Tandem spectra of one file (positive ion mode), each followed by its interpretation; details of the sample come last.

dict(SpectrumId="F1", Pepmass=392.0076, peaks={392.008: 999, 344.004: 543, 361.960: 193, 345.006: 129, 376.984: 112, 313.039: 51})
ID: Mass differences fit CH4S to 344.004. Peaks explained: 361.960 C15H8NO4S3+, 344.004 C16H10NO4S2+. Best ion formula, uncertain: C17H14NO4S3+. Observed at 11.6 min.

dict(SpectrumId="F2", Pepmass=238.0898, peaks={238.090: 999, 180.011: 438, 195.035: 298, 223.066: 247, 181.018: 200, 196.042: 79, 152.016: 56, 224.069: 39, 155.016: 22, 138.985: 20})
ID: Mass differences fit C3H6 to 196.042. Formula candidates: C12H16NO2S+ (score 0.75, explains 94%). If right, neutral C12H15NO2S, [M+H]+. Observed at 8.8 min.

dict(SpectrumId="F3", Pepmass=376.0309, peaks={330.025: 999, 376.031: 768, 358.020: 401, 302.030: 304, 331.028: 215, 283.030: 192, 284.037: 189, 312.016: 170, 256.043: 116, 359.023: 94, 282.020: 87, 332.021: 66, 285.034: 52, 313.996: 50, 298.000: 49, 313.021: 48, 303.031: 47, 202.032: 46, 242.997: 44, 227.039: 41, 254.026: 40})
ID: Mass differences fit H2O to 358.020, CH2O2 to 330.025, CH2O2 + H2O to 312.016, C2H2O3 to 302.030. Fragments: 358.020 C17H12NO4S2+, 330.025 C16H12NO3S2+, 302.030 C15H12NO2S2+, 284.037 C15H10NO3S+. C17H14NO5S2+; most likely C17H13NO5S2 as [M+H]+. No structure assigned. Observed at 7.7 min.

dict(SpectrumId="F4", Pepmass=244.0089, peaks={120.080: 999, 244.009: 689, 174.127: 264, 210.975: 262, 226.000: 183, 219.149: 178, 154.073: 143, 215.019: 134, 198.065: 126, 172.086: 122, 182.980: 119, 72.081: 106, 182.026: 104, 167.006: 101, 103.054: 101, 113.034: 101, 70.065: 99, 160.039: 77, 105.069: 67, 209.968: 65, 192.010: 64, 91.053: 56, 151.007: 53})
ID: Mass differences fit H2O to 226.000. Formula candidates: C9H10NO3S2+ (score 0.72, explains 65%). If right, neutral C9H9NO3S2, [M+H]+. Assuming C9H10NO3S2+: peaks explained: 226.000 C9H8NO2S2+, 182.026 C8H8NO2S+, 120.080 C8H10N+, 103.054 C8H7+. Observed at 5.5 min.

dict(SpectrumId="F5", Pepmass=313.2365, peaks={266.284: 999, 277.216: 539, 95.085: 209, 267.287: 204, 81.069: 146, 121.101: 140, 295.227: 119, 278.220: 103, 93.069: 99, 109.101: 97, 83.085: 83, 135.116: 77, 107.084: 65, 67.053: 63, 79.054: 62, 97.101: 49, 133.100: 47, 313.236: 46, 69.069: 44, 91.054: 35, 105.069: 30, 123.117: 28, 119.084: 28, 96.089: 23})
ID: Mass differences fit H2O to 295.227, 2 H2O to 277.216. Fragment formulas: 277.216 C18H29O2+, 95.085 C7H11+. The ion is C18H33O4+. Observed at 11.7 min.

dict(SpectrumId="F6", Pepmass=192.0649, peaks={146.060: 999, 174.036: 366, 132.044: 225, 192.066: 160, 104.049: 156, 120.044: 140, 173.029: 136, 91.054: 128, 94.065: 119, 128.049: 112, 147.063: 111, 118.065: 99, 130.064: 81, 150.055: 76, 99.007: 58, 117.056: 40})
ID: Mass differences fit CH2O2 to 146.060, C2H4O2 to 132.044, CH2O2 + H2O to 128.049. C10H10NO3+; most likely C10H9NO3 as [M+H]+. No structure assigned. Observed at 5.2 min.

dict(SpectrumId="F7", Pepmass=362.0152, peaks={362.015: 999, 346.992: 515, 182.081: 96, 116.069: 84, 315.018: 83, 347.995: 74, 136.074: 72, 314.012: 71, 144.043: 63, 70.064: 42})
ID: Mass differences fit CH4S to 314.012. By mass alone: 116.069 C5H10NO2+, 70.064 C4H8N+. Formula candidates: C12H12NO10S+ (score 0.10, explains 91%). Observed at 10.5 min.

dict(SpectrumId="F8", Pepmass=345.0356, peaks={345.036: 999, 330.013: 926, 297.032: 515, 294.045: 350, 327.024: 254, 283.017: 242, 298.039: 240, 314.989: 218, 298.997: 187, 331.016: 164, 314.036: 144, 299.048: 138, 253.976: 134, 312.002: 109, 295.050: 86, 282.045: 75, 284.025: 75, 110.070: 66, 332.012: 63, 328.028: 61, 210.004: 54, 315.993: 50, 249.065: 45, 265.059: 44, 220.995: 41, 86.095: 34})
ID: Mass differences fit H2O to 327.024, CH4S to 297.032. Formula candidates: C13H11F2N2O5S+ (score 0.32, explains 86%). Observed at 6.4 min.

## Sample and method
Organism: Burkholderia
Instrument: impact
Medium: LB
Time: 48 h
Strain: Burkholderia cenocepacia C5424
Extract: ethyl acetate
Data set: Burkholderia trimethoprim LB
Accession: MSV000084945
